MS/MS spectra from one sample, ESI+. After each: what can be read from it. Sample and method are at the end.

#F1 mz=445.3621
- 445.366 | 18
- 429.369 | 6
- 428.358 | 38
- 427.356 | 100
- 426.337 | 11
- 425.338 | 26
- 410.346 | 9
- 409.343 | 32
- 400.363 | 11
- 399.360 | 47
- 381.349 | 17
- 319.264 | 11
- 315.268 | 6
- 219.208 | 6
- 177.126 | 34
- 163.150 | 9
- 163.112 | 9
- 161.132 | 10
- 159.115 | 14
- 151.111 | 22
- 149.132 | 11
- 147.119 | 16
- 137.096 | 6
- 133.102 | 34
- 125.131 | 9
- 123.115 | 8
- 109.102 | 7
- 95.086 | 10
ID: Tentative formulas, best first: C24H49N2O5+ 0.67. If right, neutral C24H48N2O5, [M+H]+. Assuming C24H49N2O5+: fragments: 427.356 C24H47N2O4+, 409.343 C24H45N2O3+, 399.360 C23H47N2O3+, 381.349 C23H45N2O2+, 319.264 C21H35O2+, 315.268 C22H35O+, 177.126 C12H17O+, 163.112 C11H15O+, 159.115 C12H15+, 151.111 C10H15O+, 137.096 C9H13O+, 133.102 C10H13+, 125.131 C9H17+, 109.102 C8H13+, 95.086 C7H11+. Neutral losses: 2 H2O to 409.343, CH2O2 + H2O to 381.349. tR 415 s.

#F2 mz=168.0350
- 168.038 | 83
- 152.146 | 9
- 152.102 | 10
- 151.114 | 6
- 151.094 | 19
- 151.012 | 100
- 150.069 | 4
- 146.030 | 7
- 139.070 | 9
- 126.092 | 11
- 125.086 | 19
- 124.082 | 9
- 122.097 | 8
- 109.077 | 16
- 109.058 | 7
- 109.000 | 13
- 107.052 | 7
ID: Unknown. tR 409 s.

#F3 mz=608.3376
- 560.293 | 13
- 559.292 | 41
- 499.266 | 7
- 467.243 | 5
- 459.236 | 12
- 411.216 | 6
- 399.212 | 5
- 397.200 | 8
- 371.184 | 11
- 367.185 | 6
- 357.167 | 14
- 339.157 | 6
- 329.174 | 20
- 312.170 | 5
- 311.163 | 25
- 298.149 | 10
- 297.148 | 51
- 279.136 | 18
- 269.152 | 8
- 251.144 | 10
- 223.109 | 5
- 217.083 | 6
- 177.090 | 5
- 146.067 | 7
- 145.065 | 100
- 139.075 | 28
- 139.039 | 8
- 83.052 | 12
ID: C32H50NO10+; most likely C32H46O10 as [M+NH4]+. No structure assigned. This scan alone may not settle the call. tR 381 s.
Annotated peaks: 139.039 = C7H7O3+; 139.075 = C8H11O2+; 145.065 = C10H9O+; 177.090 = C11H13O2+; 217.083 = C13H13O3+; 223.109 = C16H15O+; 251.144 = C18H19O+; 269.152 = C18H21O2+; 279.136 = C19H19O2+; 297.148 = C19H21O3+; 311.163 = C20H23O3+; 329.174 = C20H25O4+; 357.167 = C21H25O5+; 371.184 = C22H27O5+; 399.212 = C24H31O5+; 459.236 = C26H35O7+; 499.266 = C29H39O7+; 559.292 = C31H43O9+

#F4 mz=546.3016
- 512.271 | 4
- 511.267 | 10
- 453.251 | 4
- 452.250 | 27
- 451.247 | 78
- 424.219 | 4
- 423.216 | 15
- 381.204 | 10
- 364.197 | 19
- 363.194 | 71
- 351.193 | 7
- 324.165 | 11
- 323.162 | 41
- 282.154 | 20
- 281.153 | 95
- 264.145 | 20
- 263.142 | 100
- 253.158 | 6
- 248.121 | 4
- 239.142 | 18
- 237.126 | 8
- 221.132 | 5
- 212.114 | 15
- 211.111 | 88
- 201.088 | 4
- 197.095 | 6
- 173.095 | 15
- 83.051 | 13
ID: Tentative formulas, best first: C28H45NNaO8+ 0.08. tR 399 s.

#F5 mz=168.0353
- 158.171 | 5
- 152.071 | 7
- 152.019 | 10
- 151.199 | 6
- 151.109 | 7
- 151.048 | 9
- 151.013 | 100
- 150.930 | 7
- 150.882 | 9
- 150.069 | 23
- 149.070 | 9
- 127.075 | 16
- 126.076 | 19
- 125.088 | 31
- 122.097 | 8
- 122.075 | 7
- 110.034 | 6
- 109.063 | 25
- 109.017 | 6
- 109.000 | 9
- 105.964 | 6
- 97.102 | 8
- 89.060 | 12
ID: Not annotated. tR 412 s.

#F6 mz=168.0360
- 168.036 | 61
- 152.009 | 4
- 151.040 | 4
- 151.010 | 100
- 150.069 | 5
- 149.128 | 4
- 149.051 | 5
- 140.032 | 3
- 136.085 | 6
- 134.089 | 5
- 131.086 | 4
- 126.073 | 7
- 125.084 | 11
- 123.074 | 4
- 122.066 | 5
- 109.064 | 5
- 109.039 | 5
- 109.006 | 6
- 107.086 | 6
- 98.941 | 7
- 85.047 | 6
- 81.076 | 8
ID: Neutral losses: NH3 to 151.010. tR 405 s.

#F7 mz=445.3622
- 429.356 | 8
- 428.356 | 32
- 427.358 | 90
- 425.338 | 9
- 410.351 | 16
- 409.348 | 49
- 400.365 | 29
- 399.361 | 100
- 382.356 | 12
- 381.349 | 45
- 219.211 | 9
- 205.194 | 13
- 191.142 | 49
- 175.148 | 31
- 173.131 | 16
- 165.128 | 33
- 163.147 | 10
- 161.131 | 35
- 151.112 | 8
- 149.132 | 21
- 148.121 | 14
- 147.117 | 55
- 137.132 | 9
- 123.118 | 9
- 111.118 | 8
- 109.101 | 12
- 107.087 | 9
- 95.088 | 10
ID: Tentative formulas, best first: C29H49O3+ 0.28. Neutral losses: CH2O2 + H2O to 381.349. By mass alone: 111.118 C8H15+, 107.087 C8H11+. tR 425 s.

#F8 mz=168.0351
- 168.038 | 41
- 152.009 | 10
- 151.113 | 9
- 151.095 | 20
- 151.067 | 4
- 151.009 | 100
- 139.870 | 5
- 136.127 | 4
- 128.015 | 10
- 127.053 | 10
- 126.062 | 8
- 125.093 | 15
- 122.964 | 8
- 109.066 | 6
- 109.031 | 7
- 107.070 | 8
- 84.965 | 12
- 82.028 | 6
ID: Ion formula probably C5H6N5S+. tR 404 s.

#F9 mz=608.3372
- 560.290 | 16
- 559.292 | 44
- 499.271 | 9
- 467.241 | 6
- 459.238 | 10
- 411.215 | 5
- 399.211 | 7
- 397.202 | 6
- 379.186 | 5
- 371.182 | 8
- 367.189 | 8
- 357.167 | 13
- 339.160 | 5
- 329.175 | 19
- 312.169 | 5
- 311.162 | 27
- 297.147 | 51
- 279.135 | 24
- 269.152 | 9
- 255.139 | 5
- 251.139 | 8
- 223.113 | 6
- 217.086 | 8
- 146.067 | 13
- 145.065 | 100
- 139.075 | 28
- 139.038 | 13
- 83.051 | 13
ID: C32H50NO10+; most likely C32H46O10 as [M+NH4]+. No structure assigned. This scan alone may not settle the call. tR 380 s.
Annotated peaks: 139.038 = C7H7O3+; 139.075 = C8H11O2+; 145.065 = C10H9O+; 217.086 = C13H13O3+; 223.113 = C16H15O+; 255.139 = C17H19O2+; 269.152 = C18H21O2+; 279.135 = C19H19O2+; 297.147 = C19H21O3+; 311.162 = C20H23O3+; 329.175 = C20H25O4+; 357.167 = C21H25O5+; 371.182 = C22H27O5+; 397.202 = C17H33O10+; 459.238 = C26H35O7+; 499.271 = C29H39O7+; 559.292 = C31H43O9+; 560.290 = C30H42NO9+

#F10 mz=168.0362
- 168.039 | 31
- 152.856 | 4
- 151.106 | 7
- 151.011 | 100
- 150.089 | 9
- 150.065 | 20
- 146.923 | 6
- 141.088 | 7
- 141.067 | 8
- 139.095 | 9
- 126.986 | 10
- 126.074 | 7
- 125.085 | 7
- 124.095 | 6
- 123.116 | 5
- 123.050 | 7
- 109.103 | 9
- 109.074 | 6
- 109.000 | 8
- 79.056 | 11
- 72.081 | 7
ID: No confident match or formula. tR 376 s.

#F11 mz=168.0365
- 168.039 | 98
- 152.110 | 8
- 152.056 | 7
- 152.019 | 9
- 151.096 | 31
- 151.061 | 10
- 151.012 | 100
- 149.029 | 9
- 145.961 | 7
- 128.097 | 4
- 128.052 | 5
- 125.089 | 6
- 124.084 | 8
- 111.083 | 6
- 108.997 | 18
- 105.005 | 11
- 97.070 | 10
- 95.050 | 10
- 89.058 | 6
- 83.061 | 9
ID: By mass alone: 89.058 C4H9O2+. tR 394 s.

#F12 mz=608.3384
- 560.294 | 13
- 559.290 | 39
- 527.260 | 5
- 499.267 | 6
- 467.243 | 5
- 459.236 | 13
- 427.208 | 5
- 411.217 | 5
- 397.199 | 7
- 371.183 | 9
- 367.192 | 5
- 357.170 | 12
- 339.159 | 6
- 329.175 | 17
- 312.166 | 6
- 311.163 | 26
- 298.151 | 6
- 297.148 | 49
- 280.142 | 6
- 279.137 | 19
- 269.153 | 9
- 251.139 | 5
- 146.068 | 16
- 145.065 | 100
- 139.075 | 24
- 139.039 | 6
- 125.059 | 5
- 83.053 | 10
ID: C32H50NO10+; most likely C32H46O10 as [M+NH4]+. No structure assigned. This scan alone may not settle the call. tR 382 s.
Annotated peaks: 125.059 = C7H9O2+; 139.039 = C7H7O3+; 139.075 = C8H11O2+; 145.065 = C10H9O+; 269.153 = C18H21O2+; 279.137 = C19H19O2+; 297.148 = C19H21O3+; 311.163 = C20H23O3+; 329.175 = C20H25O4+; 357.170 = C21H25O5+; 367.192 = C16H31O9+; 371.183 = C22H27O5+; 459.236 = C26H35O7+; 499.267 = C29H39O7+; 527.260 = C30H39O8+; 559.290 = C31H43O9+

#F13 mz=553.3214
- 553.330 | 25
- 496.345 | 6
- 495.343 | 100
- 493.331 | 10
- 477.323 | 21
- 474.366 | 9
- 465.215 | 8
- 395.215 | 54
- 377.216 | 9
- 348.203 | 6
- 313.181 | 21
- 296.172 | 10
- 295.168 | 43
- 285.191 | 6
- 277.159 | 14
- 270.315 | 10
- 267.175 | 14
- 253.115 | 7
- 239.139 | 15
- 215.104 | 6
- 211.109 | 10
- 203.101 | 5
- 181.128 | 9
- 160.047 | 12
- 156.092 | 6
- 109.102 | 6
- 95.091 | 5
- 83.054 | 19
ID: By mass alone: 109.102 C8H13+. tR 387 s.

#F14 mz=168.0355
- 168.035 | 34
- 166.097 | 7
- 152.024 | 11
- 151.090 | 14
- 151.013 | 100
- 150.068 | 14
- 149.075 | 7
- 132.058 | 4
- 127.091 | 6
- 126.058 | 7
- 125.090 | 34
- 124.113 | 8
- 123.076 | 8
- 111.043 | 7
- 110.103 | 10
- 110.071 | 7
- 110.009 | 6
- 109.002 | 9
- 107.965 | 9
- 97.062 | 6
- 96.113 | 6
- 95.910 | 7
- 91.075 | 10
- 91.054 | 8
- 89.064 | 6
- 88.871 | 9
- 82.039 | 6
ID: Not annotated. tR 396 s.

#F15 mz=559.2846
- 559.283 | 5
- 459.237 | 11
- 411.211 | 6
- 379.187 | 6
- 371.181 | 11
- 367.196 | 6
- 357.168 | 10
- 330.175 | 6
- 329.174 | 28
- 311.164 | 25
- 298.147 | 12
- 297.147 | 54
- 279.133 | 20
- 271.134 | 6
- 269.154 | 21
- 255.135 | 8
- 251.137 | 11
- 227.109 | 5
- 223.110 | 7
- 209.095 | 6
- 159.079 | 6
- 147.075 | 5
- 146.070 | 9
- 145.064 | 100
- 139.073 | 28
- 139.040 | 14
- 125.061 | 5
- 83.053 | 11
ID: C31H43O9+; most likely C31H42O9 as [M+H]+. No structure assigned. This scan alone may not settle the call. tR 380 s.
Annotated peaks: 125.061 = C7H9O2+; 139.040 = C7H7O3+; 139.073 = C8H11O2+; 145.064 = C10H9O+; 159.079 = C11H11O+; 209.095 = C15H13O+; 223.110 = C16H15O+; 227.109 = C8H19O7+; 255.135 = C17H19O2+; 269.154 = C18H21O2+; 271.134 = C17H19O3+; 297.147 = C19H21O3+; 311.164 = C20H23O3+; 329.174 = C20H25O4+; 357.168 = C21H25O5+; 367.196 = C16H31O9+; 371.181 = C22H27O5+; 379.187 = C24H27O4+; 459.237 = C26H35O7+; 559.283 = C31H43O9+ precursor
Candidates for C31H42O9 [M+H]+, with the chance of each: CC=C(C)C(=O)OCC1(C)C2C3C=C(COC(C)=O)CC4(O)C(=O)C(C)=CC4C3(O)C(C)CC21OC(=O)C(C)C, p=15%; CC=C(C)C(=O)OC12CC(C)C3(O)C(C=C(COC(C)=O)CC4(O)C(=O)C(C)=CC43)C1C2(C)COC(=O)C(C)C, p=7%; none of these, p=78%

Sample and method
Source given for the study: eudicotyledons
Instrument: Maxis II q-TOF
Preparation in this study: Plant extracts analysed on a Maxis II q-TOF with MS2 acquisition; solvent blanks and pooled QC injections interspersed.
Project: Various plant parts
